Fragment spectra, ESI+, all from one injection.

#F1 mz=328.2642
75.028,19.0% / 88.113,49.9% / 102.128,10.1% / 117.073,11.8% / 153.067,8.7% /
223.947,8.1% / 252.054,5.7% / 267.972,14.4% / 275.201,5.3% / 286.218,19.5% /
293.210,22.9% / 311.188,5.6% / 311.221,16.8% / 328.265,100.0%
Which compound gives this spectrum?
Mass differences fit C3H6 to 286.218. Small ions: 102.128 C6H16N+, 88.113 C5H14N+. No confident formula. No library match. Observed at 942 s.

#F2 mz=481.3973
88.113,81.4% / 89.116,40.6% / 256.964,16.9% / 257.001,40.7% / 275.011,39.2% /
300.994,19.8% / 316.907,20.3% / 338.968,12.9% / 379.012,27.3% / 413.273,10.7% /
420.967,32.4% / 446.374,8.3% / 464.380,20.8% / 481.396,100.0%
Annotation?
Small ions: 88.113 C5H14N+. No confident formula. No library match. Observed at 1057 s.

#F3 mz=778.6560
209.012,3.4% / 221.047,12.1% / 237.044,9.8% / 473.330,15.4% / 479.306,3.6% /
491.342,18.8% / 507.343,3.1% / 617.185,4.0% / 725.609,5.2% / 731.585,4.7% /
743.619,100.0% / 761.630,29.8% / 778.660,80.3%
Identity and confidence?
Mass differences fit NH3 to 761.630, H2O + NH3 to 743.619. No confident formula. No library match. Observed at 1040 s.

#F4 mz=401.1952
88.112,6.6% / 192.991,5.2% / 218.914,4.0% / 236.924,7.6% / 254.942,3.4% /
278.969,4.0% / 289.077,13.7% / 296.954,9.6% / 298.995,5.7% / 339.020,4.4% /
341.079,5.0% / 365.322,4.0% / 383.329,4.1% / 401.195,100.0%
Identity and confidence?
Small ions: 88.112 C5H14N+. No confident formula. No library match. Observed at 1083 s.

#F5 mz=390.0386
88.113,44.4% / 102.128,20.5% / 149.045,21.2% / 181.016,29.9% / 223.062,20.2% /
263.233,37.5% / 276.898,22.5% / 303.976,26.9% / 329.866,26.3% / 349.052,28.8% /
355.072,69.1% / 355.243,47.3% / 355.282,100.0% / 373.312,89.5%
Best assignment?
Small ions: 102.128 C6H16N+, 88.113 C5H14N+. No confident formula. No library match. Observed at 923 s.

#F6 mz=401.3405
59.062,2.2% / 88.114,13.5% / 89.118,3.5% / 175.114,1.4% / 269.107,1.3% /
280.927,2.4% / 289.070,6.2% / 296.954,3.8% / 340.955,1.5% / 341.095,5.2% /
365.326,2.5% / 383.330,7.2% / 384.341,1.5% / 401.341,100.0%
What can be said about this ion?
Mass differences fit H2O to 383.330. No confident formula. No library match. Observed at 1008 s.

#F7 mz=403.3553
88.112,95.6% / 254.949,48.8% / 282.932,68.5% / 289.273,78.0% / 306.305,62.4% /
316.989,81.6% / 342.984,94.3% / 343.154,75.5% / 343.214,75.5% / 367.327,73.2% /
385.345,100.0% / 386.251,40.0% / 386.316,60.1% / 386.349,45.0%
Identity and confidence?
Mass differences fit H2O to 385.345. Small ions: 88.112 C5H14N+. No confident formula. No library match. Observed at 898 s.

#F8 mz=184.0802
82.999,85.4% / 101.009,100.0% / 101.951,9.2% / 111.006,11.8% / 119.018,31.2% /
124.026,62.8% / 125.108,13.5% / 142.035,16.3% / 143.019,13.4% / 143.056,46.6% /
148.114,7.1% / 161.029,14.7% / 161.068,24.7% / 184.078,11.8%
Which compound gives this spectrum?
No confident formula. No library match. Observed at 1107 s.

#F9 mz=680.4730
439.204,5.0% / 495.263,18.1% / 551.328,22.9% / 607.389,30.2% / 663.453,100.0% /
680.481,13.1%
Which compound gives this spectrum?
Ranked ion formulas (unconfirmed): C35H70NO9S+, score 0.17. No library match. Observed at 893 s.

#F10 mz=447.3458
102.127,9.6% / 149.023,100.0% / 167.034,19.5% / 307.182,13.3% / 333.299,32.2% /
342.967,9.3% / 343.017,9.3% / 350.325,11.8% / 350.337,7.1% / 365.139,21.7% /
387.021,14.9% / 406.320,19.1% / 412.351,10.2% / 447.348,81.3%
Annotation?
Small ions: 102.127 C6H16N+. Ranked ion formulas (unconfirmed): C28H47O4+, score 0.25. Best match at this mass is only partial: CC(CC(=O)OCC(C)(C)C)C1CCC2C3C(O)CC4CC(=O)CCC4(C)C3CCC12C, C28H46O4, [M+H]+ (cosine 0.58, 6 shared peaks). Observed at 1013 s.

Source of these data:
Species: Rattus norvegicus
Sample: feeding state: Fast; genotype: low capacity runner; method: reversed phase LC-QTOF; treatment: caloric restriction 40%; material: plasma; time: 52 weeks of diet
Dataset: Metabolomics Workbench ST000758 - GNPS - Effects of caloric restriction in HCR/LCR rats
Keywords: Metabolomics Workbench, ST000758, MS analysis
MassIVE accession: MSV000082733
